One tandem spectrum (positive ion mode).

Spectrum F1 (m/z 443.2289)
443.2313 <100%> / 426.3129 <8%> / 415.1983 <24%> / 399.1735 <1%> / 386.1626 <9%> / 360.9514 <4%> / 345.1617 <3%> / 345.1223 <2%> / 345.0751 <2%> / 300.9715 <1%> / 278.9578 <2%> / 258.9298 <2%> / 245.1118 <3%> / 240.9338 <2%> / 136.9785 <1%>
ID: Best ion formula, uncertain: C28H31N2O3+. Observed at 29 s.

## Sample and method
Organism or sample type: Mus musculus
Sample: material: Retina; health: control; genotype: db/m control; method: positive ion mode
Data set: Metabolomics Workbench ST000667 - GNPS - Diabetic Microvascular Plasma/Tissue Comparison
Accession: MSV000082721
